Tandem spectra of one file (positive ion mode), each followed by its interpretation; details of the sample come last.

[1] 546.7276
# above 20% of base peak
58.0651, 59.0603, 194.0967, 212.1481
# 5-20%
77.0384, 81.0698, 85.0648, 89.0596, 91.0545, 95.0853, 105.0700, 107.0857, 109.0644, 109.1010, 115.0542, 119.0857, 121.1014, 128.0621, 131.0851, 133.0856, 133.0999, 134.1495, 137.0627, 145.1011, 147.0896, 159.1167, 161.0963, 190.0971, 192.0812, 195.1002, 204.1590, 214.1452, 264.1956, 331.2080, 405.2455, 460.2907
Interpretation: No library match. No confident formula. By mass alone: 159.1167 C12H15+, 145.1011 C11H13+, 121.1014 C9H13+, 119.0857 C9H11+, 115.0542 C9H7+, 109.1010 C8H13+, 109.0644 C7H9O+, 107.0857 C8H11+, 105.0700 C8H9+, 95.0853 C7H11+, 91.0545 C7H7+, 89.0596 C4H9O2+, 85.0648 C5H9O+, 81.0698 C6H9+, 77.0384 C6H5+, 59.0603 C2H7N2+, 58.0651 C3H8N+. It comes off at 623 s.

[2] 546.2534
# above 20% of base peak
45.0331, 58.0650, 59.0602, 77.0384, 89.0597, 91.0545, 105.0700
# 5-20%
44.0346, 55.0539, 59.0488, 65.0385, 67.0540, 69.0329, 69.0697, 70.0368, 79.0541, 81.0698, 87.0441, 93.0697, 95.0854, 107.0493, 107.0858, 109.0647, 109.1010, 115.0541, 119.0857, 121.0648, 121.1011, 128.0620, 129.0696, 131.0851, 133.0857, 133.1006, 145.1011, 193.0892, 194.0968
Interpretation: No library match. No confident formula. By mass alone: 145.1011 C11H13+, 129.0696 C10H9+, 121.1011 C9H13+, 119.0857 C9H11+, 115.0541 C9H7+, 109.1010 C8H13+, 109.0647 C7H9O+, 107.0858 C8H11+, 107.0493 C7H7O+, 105.0700 C8H9+, 95.0854 C7H11+, 93.0697 C7H9+, 91.0545 C7H7+, 89.0597 C4H9O2+, 87.0441 C4H7O2+, 81.0698 C6H9+, 79.0541 C6H7+, 77.0384 C6H5+, 69.0697 C5H9+, 67.0540 C5H7+, 65.0385 C5H5+, 59.0602 C2H7N2+, 59.0488 C3H7O+, 58.0650 C3H8N+, 55.0539 C4H7+, 45.0331 C2H5O+. It comes off at 623 s.

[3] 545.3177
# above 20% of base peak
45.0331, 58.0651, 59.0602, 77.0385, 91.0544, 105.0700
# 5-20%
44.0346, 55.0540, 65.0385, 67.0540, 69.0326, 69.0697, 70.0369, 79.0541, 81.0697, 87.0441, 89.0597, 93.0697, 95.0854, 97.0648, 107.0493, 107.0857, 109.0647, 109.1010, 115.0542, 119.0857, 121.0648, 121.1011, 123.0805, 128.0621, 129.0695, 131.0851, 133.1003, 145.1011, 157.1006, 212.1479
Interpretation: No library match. Ranked ion formulas (unconfirmed): C25H45N4O9+ 0.16. By mass alone: 145.1011 C11H13+, 129.0695 C10H9+, 123.0805 C8H11O+, 121.1011 C9H13+, 119.0857 C9H11+, 115.0542 C9H7+, 109.1010 C8H13+, 109.0647 C7H9O+, 107.0857 C8H11+, 107.0493 C7H7O+, 105.0700 C8H9+, 97.0648 C6H9O+, 95.0854 C7H11+, 93.0697 C7H9+, 91.0544 C7H7+, 89.0597 C4H9O2+, 87.0441 C4H7O2+, 81.0697 C6H9+, 79.0541 C6H7+, 77.0385 C6H5+, 69.0697 C5H9+, 67.0540 C5H7+, 65.0385 C5H5+, 59.0602 C2H7N2+, 58.0651 C3H8N+, 55.0540 C4H7+, 45.0331 C2H5O+. It comes off at 624 s.

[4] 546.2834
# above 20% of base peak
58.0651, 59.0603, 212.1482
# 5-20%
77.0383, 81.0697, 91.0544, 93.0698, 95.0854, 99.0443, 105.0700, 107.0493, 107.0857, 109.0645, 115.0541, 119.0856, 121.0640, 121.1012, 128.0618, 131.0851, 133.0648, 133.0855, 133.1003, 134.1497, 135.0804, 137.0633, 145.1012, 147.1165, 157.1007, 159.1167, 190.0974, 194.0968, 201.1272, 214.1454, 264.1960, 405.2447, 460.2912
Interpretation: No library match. No confident formula. By mass alone: 159.1167 C12H15+, 147.1165 C11H15+, 145.1012 C11H13+, 135.0804 C9H11O+, 121.1012 C9H13+, 119.0856 C9H11+, 115.0541 C9H7+, 109.0645 C7H9O+, 107.0857 C8H11+, 107.0493 C7H7O+, 105.0700 C8H9+, 99.0443 C5H7O2+, 95.0854 C7H11+, 93.0698 C7H9+, 91.0544 C7H7+, 81.0697 C6H9+, 77.0383 C6H5+, 59.0603 C2H7N2+, 58.0651 C3H8N+. It comes off at 625 s.

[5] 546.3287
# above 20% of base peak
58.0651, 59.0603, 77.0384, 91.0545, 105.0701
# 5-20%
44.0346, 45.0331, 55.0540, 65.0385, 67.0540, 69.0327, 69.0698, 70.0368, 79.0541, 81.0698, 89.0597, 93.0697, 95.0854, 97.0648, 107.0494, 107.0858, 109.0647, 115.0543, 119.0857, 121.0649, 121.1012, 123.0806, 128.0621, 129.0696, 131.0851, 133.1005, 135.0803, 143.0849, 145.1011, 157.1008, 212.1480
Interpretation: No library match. No confident formula. By mass alone: 145.1011 C11H13+, 135.0803 C9H11O+, 129.0696 C10H9+, 123.0806 C8H11O+, 121.1012 C9H13+, 119.0857 C9H11+, 115.0543 C9H7+, 109.0647 C7H9O+, 107.0858 C8H11+, 107.0494 C7H7O+, 105.0701 C8H9+, 97.0648 C6H9O+, 95.0854 C7H11+, 93.0697 C7H9+, 91.0545 C7H7+, 89.0597 C4H9O2+, 81.0698 C6H9+, 79.0541 C6H7+, 77.0384 C6H5+, 69.0698 C5H9+, 67.0540 C5H7+, 65.0385 C5H5+, 59.0603 C2H7N2+, 58.0651 C3H8N+, 55.0540 C4H7+, 45.0331 C2H5O+. It comes off at 626 s.

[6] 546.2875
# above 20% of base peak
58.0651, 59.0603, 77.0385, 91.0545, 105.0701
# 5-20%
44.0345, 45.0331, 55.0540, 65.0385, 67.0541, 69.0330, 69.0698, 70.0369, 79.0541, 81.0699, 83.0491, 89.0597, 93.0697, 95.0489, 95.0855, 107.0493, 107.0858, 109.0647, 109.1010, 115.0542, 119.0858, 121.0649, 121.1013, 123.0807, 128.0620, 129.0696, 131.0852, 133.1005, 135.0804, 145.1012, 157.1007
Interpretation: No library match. No confident formula. By mass alone: 145.1012 C11H13+, 135.0804 C9H11O+, 131.0852 C10H11+, 129.0696 C10H9+, 123.0807 C8H11O+, 121.1013 C9H13+, 119.0858 C9H11+, 115.0542 C9H7+, 109.1010 C8H13+, 109.0647 C7H9O+, 107.0858 C8H11+, 107.0493 C7H7O+, 105.0701 C8H9+, 95.0855 C7H11+, 95.0489 C6H7O+, 93.0697 C7H9+, 91.0545 C7H7+, 89.0597 C4H9O2+, 83.0491 C5H7O+, 81.0699 C6H9+, 79.0541 C6H7+, 77.0385 C6H5+, 69.0698 C5H9+, 67.0541 C5H7+, 65.0385 C5H5+, 59.0603 C2H7N2+, 58.0651 C3H8N+, 55.0540 C4H7+, 45.0331 C2H5O+. It comes off at 626 s.

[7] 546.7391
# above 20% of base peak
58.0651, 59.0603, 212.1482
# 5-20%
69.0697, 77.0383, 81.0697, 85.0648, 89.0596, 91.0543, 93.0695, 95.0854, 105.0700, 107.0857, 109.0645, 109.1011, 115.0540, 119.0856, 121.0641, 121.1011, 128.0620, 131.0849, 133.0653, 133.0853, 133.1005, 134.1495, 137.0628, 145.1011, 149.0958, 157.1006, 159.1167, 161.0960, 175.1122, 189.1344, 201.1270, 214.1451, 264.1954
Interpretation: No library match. No confident formula. By mass alone: 159.1167 C12H15+, 149.0958 C10H13O+, 145.1011 C11H13+, 121.1011 C9H13+, 119.0856 C9H11+, 115.0540 C9H7+, 109.1011 C8H13+, 109.0645 C7H9O+, 107.0857 C8H11+, 105.0700 C8H9+, 95.0854 C7H11+, 93.0695 C7H9+, 91.0543 C7H7+, 89.0596 C4H9O2+, 85.0648 C5H9O+, 81.0697 C6H9+, 77.0383 C6H5+, 69.0697 C5H9+, 59.0603 C2H7N2+, 58.0651 C3H8N+. It comes off at 627 s.

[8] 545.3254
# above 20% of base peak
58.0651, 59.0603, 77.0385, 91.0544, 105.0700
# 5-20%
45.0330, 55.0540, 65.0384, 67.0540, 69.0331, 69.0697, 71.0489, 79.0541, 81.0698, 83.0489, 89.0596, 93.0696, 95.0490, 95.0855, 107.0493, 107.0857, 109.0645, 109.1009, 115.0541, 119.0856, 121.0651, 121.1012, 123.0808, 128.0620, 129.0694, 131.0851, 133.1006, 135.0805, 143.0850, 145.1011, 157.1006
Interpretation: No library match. Ranked ion formulas (unconfirmed): C27H49N2O7S+ 0.59. If C27H49N2O7S+: fragments: 157.1006 C12H13+, 145.1011 C11H13+, 143.0850 C11H11+, 135.0805 C9H11O+, 131.0851 C10H11+, 129.0694 C10H9+, 123.0808 C8H11O+, 121.1012 C9H13+, 121.0651 C8H9O+, 119.0856 C9H11+, 115.0541 C9H7+, 109.1009 C8H13+, 109.0645 C7H9O+, 107.0857 C8H11+, 107.0493 C7H7O+, 105.0700 C8H9+, 95.0855 C7H11+, 95.0490 C6H7O+, 93.0696 C7H9+, 91.0544 C7H7+, 83.0489 C5H7O+, 81.0698 C6H9+, 79.0541 C6H7+, 77.0385 C6H5+, 71.0489 C4H7O+, 69.0697 C5H9+, 69.0331 C4H5O+, 67.0540 C5H7+, 65.0384 C5H5+, 59.0603 C2H7N2+, 58.0651 C3H8N+, 55.0540 C4H7+, 45.0330 C2H5O+. It comes off at 627 s.

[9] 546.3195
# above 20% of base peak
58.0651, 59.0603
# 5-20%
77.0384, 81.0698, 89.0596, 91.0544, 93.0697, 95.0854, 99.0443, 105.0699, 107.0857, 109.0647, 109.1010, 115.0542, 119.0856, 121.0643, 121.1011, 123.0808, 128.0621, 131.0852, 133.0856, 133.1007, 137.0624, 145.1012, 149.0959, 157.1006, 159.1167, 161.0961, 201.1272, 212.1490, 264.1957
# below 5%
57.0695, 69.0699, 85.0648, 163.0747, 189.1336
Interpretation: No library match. No confident formula. By mass alone: 159.1167 C12H15+, 149.0959 C10H13O+, 145.1012 C11H13+, 131.0852 C10H11+, 123.0808 C8H11O+, 121.1011 C9H13+, 119.0856 C9H11+, 115.0542 C9H7+, 109.1010 C8H13+, 109.0647 C7H9O+, 107.0857 C8H11+, 105.0699 C8H9+, 99.0443 C5H7O2+, 95.0854 C7H11+, 93.0697 C7H9+, 91.0544 C7H7+, 89.0596 C4H9O2+, 81.0698 C6H9+, 77.0384 C6H5+, 59.0603 C2H7N2+, 58.0651 C3H8N+. It comes off at 628 s.

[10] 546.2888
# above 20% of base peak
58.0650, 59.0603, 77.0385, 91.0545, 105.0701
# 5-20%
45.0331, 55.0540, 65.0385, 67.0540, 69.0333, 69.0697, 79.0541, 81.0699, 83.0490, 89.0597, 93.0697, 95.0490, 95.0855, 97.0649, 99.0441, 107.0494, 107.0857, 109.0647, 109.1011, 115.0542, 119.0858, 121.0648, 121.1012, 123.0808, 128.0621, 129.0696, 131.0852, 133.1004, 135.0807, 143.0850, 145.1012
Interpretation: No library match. No confident formula. By mass alone: 145.1012 C11H13+, 135.0807 C9H11O+, 131.0852 C10H11+, 129.0696 C10H9+, 123.0808 C8H11O+, 121.1012 C9H13+, 119.0858 C9H11+, 115.0542 C9H7+, 109.1011 C8H13+, 109.0647 C7H9O+, 107.0857 C8H11+, 107.0494 C7H7O+, 105.0701 C8H9+, 99.0441 C5H7O2+, 97.0649 C6H9O+, 95.0855 C7H11+, 95.0490 C6H7O+, 93.0697 C7H9+, 91.0545 C7H7+, 89.0597 C4H9O2+, 83.0490 C5H7O+, 81.0699 C6H9+, 79.0541 C6H7+, 77.0385 C6H5+, 69.0697 C5H9+, 69.0333 C4H5O+, 67.0540 C5H7+, 65.0385 C5H5+, 59.0603 C2H7N2+, 58.0650 C3H8N+, 55.0540 C4H7+, 45.0331 C2H5O+. It comes off at 628 s.

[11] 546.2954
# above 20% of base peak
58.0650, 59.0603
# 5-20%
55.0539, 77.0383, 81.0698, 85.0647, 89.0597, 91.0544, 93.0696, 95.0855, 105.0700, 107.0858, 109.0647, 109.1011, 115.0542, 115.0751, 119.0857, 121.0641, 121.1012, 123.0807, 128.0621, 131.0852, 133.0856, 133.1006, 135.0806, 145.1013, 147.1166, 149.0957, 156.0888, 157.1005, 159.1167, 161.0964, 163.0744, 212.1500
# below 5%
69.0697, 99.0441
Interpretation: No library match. Ranked ion formulas (unconfirmed): C32H40N3O5+ 0.26. By mass alone: 159.1167 C12H15+, 149.0957 C10H13O+, 147.1166 C11H15+, 145.1013 C11H13+, 135.0806 C9H11O+, 131.0852 C10H11+, 123.0807 C8H11O+, 121.1012 C9H13+, 119.0857 C9H11+, 115.0751 C6H11O2+, 115.0542 C9H7+, 109.1011 C8H13+, 109.0647 C7H9O+, 107.0858 C8H11+, 105.0700 C8H9+, 95.0855 C7H11+, 93.0696 C7H9+, 91.0544 C7H7+, 89.0597 C4H9O2+, 85.0647 C5H9O+, 81.0698 C6H9+, 77.0383 C6H5+, 59.0603 C2H7N2+, 58.0650 C3H8N+, 55.0539 C4H7+. It comes off at 628 s.

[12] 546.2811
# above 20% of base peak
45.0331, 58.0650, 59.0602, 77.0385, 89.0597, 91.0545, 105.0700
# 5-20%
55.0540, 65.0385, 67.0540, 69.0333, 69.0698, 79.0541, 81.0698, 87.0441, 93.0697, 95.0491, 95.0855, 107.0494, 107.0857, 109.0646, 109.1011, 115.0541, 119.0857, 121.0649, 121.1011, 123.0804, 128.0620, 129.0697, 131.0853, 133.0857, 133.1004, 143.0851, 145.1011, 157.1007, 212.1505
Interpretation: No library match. No confident formula. By mass alone: 145.1011 C11H13+, 131.0853 C10H11+, 129.0697 C10H9+, 123.0804 C8H11O+, 121.1011 C9H13+, 119.0857 C9H11+, 115.0541 C9H7+, 109.1011 C8H13+, 109.0646 C7H9O+, 107.0857 C8H11+, 107.0494 C7H7O+, 105.0700 C8H9+, 95.0855 C7H11+, 95.0491 C6H7O+, 93.0697 C7H9+, 91.0545 C7H7+, 89.0597 C4H9O2+, 87.0441 C4H7O2+, 81.0698 C6H9+, 79.0541 C6H7+, 77.0385 C6H5+, 69.0698 C5H9+, 69.0333 C4H5O+, 67.0540 C5H7+, 65.0385 C5H5+, 59.0602 C2H7N2+, 58.0650 C3H8N+, 55.0540 C4H7+, 45.0331 C2H5O+. It comes off at 629 s.

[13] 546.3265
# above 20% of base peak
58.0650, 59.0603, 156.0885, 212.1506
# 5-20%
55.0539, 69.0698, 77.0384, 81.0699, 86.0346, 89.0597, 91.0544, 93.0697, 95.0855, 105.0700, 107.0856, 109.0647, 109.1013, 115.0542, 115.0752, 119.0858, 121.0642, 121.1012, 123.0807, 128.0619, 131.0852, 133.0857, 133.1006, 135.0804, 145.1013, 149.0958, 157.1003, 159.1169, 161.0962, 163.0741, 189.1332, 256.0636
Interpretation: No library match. No confident formula. By mass alone: 159.1169 C12H15+, 149.0958 C10H13O+, 145.1013 C11H13+, 135.0804 C9H11O+, 131.0852 C10H11+, 123.0807 C8H11O+, 121.1012 C9H13+, 119.0858 C9H11+, 115.0752 C6H11O2+, 115.0542 C9H7+, 109.1013 C8H13+, 109.0647 C7H9O+, 107.0856 C8H11+, 105.0700 C8H9+, 95.0855 C7H11+, 93.0697 C7H9+, 91.0544 C7H7+, 89.0597 C4H9O2+, 81.0699 C6H9+, 77.0384 C6H5+, 69.0698 C5H9+, 59.0603 C2H7N2+, 58.0650 C3H8N+, 55.0539 C4H7+. It comes off at 629 s.

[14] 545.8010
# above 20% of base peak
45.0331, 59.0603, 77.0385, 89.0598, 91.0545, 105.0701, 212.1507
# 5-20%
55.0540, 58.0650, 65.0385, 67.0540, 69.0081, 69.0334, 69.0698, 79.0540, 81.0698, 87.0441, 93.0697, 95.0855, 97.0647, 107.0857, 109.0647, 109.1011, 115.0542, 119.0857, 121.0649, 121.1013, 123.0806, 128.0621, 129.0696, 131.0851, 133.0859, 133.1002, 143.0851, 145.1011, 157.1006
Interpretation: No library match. No confident formula. By mass alone: 145.1011 C11H13+, 129.0696 C10H9+, 123.0806 C8H11O+, 121.1013 C9H13+, 119.0857 C9H11+, 115.0542 C9H7+, 109.1011 C8H13+, 109.0647 C7H9O+, 107.0857 C8H11+, 105.0701 C8H9+, 97.0647 C6H9O+, 95.0855 C7H11+, 93.0697 C7H9+, 91.0545 C7H7+, 89.0598 C4H9O2+, 87.0441 C4H7O2+, 81.0698 C6H9+, 79.0540 C6H7+, 77.0385 C6H5+, 69.0698 C5H9+, 69.0334 C4H5O+, 69.0081 C2HN2O+, 67.0540 C5H7+, 65.0385 C5H5+, 59.0603 C2H7N2+, 58.0650 C3H8N+, 55.0540 C4H7+, 45.0331 C2H5O+. It comes off at 629 s.

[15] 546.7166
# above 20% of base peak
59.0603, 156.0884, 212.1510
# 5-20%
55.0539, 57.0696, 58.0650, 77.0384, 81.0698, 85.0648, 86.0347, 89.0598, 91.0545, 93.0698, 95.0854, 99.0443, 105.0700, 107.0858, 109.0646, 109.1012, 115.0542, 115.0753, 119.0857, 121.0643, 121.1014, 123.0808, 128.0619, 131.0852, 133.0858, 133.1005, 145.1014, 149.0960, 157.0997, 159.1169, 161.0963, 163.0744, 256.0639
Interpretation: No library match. No confident formula. By mass alone: 159.1169 C12H15+, 149.0960 C10H13O+, 145.1014 C11H13+, 131.0852 C10H11+, 123.0808 C8H11O+, 121.1014 C9H13+, 119.0857 C9H11+, 115.0753 C6H11O2+, 115.0542 C9H7+, 109.1012 C8H13+, 109.0646 C7H9O+, 107.0858 C8H11+, 105.0700 C8H9+, 99.0443 C5H7O2+, 95.0854 C7H11+, 93.0698 C7H9+, 91.0545 C7H7+, 89.0598 C4H9O2+, 85.0648 C5H9O+, 81.0698 C6H9+, 77.0384 C6H5+, 59.0603 C2H7N2+, 58.0650 C3H8N+, 57.0696 C4H9+, 55.0539 C4H7+. It comes off at 630 s.

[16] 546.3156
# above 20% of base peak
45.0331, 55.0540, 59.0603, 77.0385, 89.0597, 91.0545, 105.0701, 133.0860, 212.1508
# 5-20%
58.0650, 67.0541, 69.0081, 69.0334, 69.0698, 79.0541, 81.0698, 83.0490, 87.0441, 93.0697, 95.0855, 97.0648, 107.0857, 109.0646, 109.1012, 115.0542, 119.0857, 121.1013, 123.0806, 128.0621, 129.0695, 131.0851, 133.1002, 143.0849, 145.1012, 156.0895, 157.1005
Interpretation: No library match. No confident formula. By mass alone: 145.1012 C11H13+, 129.0695 C10H9+, 123.0806 C8H11O+, 121.1013 C9H13+, 119.0857 C9H11+, 115.0542 C9H7+, 109.1012 C8H13+, 109.0646 C7H9O+, 107.0857 C8H11+, 105.0701 C8H9+, 97.0648 C6H9O+, 95.0855 C7H11+, 93.0697 C7H9+, 91.0545 C7H7+, 89.0597 C4H9O2+, 87.0441 C4H7O2+, 83.0490 C5H7O+, 81.0698 C6H9+, 79.0541 C6H7+, 77.0385 C6H5+, 69.0698 C5H9+, 69.0334 C4H5O+, 69.0081 C2HN2O+, 67.0541 C5H7+, 59.0603 C2H7N2+, 58.0650 C3H8N+, 55.0540 C4H7+, 45.0331 C2H5O+. It comes off at 630 s.

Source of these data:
Organism listed for the study: Water
Material: river water passive sampler extract
Method: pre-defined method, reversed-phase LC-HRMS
